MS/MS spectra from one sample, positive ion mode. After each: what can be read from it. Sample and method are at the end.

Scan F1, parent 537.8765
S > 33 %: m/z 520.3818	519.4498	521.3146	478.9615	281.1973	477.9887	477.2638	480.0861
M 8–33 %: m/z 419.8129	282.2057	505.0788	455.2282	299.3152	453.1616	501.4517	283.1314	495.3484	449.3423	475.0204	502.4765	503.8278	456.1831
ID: Reads as inorganic or metal-containing ion. This scan alone may not settle the call. (p = 0.78). It comes off at 79.4 min.

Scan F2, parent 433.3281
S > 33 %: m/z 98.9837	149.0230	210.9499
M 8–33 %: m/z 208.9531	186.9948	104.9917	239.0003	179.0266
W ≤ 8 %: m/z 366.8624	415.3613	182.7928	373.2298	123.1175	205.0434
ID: Tentative composition C27H45O4+. This scan alone may not settle the call. Some main peaks are unassigned, so the spectrum may be mixed. It comes off at 79.4 min.

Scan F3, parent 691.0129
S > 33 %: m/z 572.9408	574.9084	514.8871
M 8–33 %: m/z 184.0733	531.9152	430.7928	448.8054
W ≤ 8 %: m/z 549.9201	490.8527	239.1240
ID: Reads as inorganic or metal-containing ion. (p = 0.80). It comes off at 79.6 min.

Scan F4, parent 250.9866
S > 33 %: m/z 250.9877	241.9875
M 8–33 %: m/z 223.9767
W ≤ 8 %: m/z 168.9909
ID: Reads as inorganic or metal-containing ion. (p = 0.80). It comes off at 79.8 min.

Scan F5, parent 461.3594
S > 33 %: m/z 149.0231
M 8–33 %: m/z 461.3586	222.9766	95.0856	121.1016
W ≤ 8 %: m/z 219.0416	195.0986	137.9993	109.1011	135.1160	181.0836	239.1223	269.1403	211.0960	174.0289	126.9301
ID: Likely formula C29H48O4 ([M+H]+, ion C29H49O4+). Likely class: Benzene and substituted derivatives. This scan alone may not settle the call. (p = 0.74). It comes off at 79.8 min.
Assigned peaks: m/z 461.3586 precursor | m/z 211.0960 C11H15O4+ | m/z 149.0231 C8H5O3+ | m/z 135.1160 C10H15+ | m/z 121.1016 C9H13+ | m/z 109.1011 C8H13+ | m/z 95.0856 C7H11+
Ranked candidates for C29H48O4 [M+H]+: 1-O-decyl 2-O-undecyl benzene-1,2-dicarboxylate, CCCCCCCCCCCOC(=O)c1ccccc1C(=O)OCCCCCCCCCC 0.09 | 2-henicosoxycarbonylbenzoic acid, CCCCCCCCCCCCCCCCCCCCCOC(=O)c1ccccc1C(=O)O 0.05 | other 0.86

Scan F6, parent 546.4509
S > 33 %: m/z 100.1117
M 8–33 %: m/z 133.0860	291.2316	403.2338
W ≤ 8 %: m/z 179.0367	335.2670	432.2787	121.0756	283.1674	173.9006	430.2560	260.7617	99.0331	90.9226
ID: Tentative composition C34H60NO4+. This scan alone may not settle the call. (p = 0.67). It comes off at 79.9 min.
Assigned peaks: m/z 291.2316 C19H31O2+ | m/z 100.1117 C6H14N+

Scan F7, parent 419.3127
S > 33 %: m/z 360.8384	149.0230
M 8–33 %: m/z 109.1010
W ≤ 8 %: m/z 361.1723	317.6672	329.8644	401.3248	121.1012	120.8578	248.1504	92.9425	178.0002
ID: Ion formula C26H43O4+; adduct and structure open. This scan alone may not settle the call. It comes off at 80.0 min.

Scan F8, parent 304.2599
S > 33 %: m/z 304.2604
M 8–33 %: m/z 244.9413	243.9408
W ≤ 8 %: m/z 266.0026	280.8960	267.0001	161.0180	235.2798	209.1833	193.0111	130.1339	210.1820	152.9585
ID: Ion formula C18H35NNaO+; adduct and structure open. Another ion of the same compound would help confirm this. It comes off at 80.0 min.

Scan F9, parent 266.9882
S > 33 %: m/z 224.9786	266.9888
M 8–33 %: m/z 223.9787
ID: Reads as inorganic or metal-containing ion. (p = 0.80). It comes off at 80.0 min.

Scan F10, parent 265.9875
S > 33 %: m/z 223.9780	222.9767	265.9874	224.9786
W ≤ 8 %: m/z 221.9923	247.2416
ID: Reads as inorganic or metal-containing ion. (p = 0.80). It comes off at 80.1 min.

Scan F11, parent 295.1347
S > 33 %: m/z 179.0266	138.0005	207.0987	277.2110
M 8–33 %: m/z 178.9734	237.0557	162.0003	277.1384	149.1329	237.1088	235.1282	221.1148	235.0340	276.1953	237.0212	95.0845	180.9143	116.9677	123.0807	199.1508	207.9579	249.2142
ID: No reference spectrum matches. No confident formula. Low-mass fragments fit 149.1329 C11H17+, 123.0807 C8H11O+. It comes off at 80.2 min.

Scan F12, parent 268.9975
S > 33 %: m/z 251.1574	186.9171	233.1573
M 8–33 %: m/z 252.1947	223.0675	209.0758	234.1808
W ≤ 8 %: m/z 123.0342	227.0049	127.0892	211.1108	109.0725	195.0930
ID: Likely salt cluster ion: C6H9O6Na4+. This scan alone may not settle the call. (p = 0.95). It comes off at 80.3 min.

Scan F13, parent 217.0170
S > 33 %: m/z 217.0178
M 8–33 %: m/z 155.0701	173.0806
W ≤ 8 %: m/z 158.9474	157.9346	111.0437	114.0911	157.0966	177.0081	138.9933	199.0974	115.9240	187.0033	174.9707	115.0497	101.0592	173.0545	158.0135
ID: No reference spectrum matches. No confident formula. Low-mass fragments fit 111.0437 C6H7O2+. It comes off at 80.3 min.

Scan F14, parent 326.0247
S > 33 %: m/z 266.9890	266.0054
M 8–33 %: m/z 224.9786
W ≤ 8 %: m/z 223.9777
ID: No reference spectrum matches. Ranked ion formulas (unconfirmed): C12H12N3O4S2+ (score 0.89, explains 82%). If right, neutral C12H11N3O4S2, [M+H]+. If C12H12N3O4S2+: main product ions: 266.9890 C10H7N2O3S2+, 266.0054 C10H8N3O2S2+, 224.9786 C8H5N2O2S2+. Precursor loses C2H4O2 to 266.0054. It comes off at 80.3 min.

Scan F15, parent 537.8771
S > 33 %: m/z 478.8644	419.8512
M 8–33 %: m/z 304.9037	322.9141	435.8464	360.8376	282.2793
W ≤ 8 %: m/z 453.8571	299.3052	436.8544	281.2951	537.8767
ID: Reads as inorganic or metal-containing ion. (p = 0.80). It comes off at 80.5 min.

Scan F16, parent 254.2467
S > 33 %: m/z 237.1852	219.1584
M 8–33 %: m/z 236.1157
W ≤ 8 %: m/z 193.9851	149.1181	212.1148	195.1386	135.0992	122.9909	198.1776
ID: Ion formula C16H32NO+; adduct and structure open. This scan alone may not settle the call. Some main peaks are unassigned, so the spectrum may be mixed. It comes off at 80.6 min.

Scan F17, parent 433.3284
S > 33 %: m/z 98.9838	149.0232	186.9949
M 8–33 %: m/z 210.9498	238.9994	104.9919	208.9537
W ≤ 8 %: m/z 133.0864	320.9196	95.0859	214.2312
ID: Tentative composition C27H45O4+. This scan alone may not settle the call. It comes off at 80.7 min.

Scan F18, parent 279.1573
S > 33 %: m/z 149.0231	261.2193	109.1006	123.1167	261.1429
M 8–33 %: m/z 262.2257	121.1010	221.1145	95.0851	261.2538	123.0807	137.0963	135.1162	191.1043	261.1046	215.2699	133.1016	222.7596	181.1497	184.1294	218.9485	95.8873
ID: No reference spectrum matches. No confident formula. Precursor loses C6H10O4 to 133.1016. Low-mass fragments fit 137.0963 C9H13O+, 135.1162 C10H15+, 123.1167 C9H15+, 123.0807 C8H11O+, 121.1010 C9H13+, 109.1006 C8H13+, 95.0851 C7H11+. It comes off at 80.8 min.

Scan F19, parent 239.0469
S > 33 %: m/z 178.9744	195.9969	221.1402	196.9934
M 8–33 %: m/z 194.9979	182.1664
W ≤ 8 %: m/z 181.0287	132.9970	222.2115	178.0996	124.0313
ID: Reads as inorganic or metal-containing ion. This scan alone may not settle the call. (p = 0.78). It comes off at 80.8 min.

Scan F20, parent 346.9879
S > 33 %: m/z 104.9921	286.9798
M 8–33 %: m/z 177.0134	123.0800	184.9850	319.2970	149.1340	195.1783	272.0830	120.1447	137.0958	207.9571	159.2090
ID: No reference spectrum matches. No confident formula. Low-mass fragments fit 137.0958 C9H13O+, 123.0800 C8H11O+. It comes off at 80.8 min.

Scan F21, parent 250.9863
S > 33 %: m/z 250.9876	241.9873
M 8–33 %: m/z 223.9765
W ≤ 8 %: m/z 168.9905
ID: Reads as inorganic or metal-containing ion. (p = 0.80). It comes off at 80.9 min.

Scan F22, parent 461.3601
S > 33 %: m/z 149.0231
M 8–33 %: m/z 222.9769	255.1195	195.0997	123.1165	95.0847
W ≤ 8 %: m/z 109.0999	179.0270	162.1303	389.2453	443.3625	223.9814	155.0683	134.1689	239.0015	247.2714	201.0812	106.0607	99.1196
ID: Tentative composition C29H49O4+. This scan alone may not settle the call. (p = 0.71). It comes off at 81.0 min.
Assigned peaks: m/z 149.0231 C8H5O3+ | m/z 123.1165 C9H15+ | m/z 95.0847 C7H11+

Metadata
Sample origin: Homo sapiens
MS platform: LTQ Orbitrap Velos
Study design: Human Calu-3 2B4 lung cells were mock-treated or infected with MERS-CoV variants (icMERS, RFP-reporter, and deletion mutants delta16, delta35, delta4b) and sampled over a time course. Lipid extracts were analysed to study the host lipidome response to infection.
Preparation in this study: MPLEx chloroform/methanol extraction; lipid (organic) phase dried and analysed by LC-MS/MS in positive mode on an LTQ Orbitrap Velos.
Run details: time: 7 hours; method: lipidomics, positive mode; material: Calu-3 2B4 cells; treatment: MERS-CoV expressing RFP infection
Dataset: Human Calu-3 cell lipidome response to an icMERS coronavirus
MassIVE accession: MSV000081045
